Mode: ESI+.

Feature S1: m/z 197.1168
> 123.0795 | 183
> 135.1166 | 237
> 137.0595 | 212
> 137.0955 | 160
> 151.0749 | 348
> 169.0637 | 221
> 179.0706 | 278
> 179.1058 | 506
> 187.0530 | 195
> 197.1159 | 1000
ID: Neutral losses: H2O to 179.1058, C2H6O to 151.0749, C2H4O2 to 137.0955. Low-mass fragments fit 151.0749 C9H11O2+, 137.0955 C9H13O+, 137.0595 C8H9O2+, 135.1166 C10H15+, 123.0795 C8H11O+. Retention time: 15.6 min.

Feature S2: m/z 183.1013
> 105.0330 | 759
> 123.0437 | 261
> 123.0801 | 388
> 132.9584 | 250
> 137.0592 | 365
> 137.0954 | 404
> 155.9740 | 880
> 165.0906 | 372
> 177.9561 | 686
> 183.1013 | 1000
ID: Ion C10H15O3+, likely [M+H]+ of C10H14O3; structure open. Confidence 0.79. Retention time: 15.7 min.
Peak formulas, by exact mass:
  m/z 183.1013 C10H15O3+ precursor
  m/z 165.0906 C10H13O2+
  m/z 137.0954 C9H13O+
  m/z 137.0592 C8H9O2+
  m/z 123.0801 C8H11O+
  m/z 123.0437 C7H7O2+
  m/z 105.0330 C7H5O+

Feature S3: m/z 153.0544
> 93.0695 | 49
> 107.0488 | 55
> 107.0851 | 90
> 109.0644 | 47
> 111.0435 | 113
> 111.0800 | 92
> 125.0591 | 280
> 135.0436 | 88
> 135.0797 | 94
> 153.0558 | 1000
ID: Ion C8H9O3+, likely [M+H]+ of C8H8O3; structure open. Confidence 0.86. Retention time: 15.7 min.
Peak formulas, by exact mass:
  m/z 153.0558 C8H9O3+ precursor
  m/z 135.0436 C8H7O2+
  m/z 125.0591 C7H9O2+
  m/z 111.0435 C6H7O2+
  m/z 109.0644 C7H9O+
  m/z 107.0488 C7H7O+
Chance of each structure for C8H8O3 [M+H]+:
  Tetrahydrophthalic anhydride, O=C1OC(=O)C2CC=CCC12, p=0.07
  3-(2-methylprop-2-enyl)furan-2,5-dione, C=C(C)CC1=CC(=O)OC1=O, p=0.06
  3-methyl-5-(2-oxopropylidene)furan-2-one, CC(=O)C=C1C=C(C)C(=O)O1, p=0.05
  not listed, p=0.82

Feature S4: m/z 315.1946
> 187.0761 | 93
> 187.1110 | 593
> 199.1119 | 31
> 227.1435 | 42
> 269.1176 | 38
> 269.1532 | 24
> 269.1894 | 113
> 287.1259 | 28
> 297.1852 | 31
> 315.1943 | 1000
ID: Tentatively CC(C)c1ccc2c(c1)C(=O)CC1C(C)(C(=O)O)CCCC21C (C20H26O3, [M+H]+). A better scan would help confirm this. Confidence 0.67. Retention time: 15.7 min.
Peak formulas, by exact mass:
  m/z 315.1943 C20H27O3+ precursor
  m/z 269.1894 C19H25O+
  m/z 269.1532 C18H21O2+
  m/z 199.1119 C14H15O+
  m/z 187.1110 C13H15O+
Chance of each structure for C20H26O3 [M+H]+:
  CC(C)c1ccc2c(c1)C(=O)CC1C(C)(C(=O)O)CCCC21C, p=0.67
  CC(C)c1ccc2c(c1)CC(=O)C1C(C)(C(=O)O)CCCC21C, p=0.05
  CC(C)c1ccc2c(c1)C(=O)CC1C(C)(OC=O)CCCC21C, p=0.04
  CC(C)c1ccc2c(c1)C(=O)CC1(C)C(C(=O)O)CCCC21C, p=0.03
  not listed, p=0.21

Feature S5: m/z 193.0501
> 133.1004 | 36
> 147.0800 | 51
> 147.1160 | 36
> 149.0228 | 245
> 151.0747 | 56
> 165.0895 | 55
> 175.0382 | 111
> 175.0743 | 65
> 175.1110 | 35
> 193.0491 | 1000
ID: No confident match or formula. Retention time: 15.8 min.

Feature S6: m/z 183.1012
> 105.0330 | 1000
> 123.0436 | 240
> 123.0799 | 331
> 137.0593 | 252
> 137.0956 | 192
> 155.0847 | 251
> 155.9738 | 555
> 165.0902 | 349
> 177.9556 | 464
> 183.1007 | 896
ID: Ion C10H15O3+, likely [M+H]+ of C10H14O3; structure open. Confidence 0.79. Retention time: 15.9 min.
Peak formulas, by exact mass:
  m/z 183.1007 C10H15O3+ precursor
  m/z 165.0902 C10H13O2+
  m/z 137.0956 C9H13O+
  m/z 137.0593 C8H9O2+
  m/z 123.0799 C8H11O+
  m/z 123.0436 C7H7O2+
  m/z 105.0330 C7H5O+

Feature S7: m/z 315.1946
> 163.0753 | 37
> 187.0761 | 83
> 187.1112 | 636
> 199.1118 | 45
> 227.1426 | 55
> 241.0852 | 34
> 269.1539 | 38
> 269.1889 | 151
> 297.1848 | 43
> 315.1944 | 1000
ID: Tentatively CC(C)c1ccc2c(c1)C(=O)CC1C(C)(C(=O)O)CCCC21C (C20H26O3, [M+H]+). Confidence 0.57. Retention time: 15.9 min.
Peak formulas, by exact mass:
  m/z 315.1944 C20H27O3+ precursor
  m/z 269.1889 C19H25O+
  m/z 227.1426 C16H19O+
  m/z 199.1118 C14H15O+
  m/z 187.1112 C13H15O+
  m/z 163.0753 C10H11O2+
Chance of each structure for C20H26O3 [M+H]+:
  CC(C)c1ccc2c(c1)C(=O)CC1C(C)(C(=O)O)CCCC21C, p=0.57
  CC(C)c1ccc2c(c1)C(=O)CC1C(C)(OC=O)CCCC21C, p=0.09
  CC(C)c1cc2c(cc1O)C1(C)CCCC3(C)C(=O)OC(C2)C31, p=0.05
  CC(C)c1ccc2c(c1)C(=O)CC1(C)C(C(=O)O)CCCC21C, p=0.04
  not listed, p=0.25

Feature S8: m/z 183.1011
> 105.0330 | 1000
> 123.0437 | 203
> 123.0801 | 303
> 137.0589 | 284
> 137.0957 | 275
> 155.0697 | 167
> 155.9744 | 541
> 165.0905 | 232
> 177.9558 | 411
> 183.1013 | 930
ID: Ion C10H15O3+, likely [M+H]+ of C10H14O3; structure open. Confidence 0.79. Retention time: 15.9 min.
Peak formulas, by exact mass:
  m/z 183.1013 C10H15O3+ precursor
  m/z 165.0905 C10H13O2+
  m/z 155.0697 C8H11O3+
  m/z 137.0957 C9H13O+
  m/z 137.0589 C8H9O2+
  m/z 123.0801 C8H11O+
  m/z 123.0437 C7H7O2+
  m/z 105.0330 C7H5O+

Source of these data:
Source given for the study: environmental samples
Instrument: LTQ Orbitrap Elite
Material: sea spray aerosol on filter
Study: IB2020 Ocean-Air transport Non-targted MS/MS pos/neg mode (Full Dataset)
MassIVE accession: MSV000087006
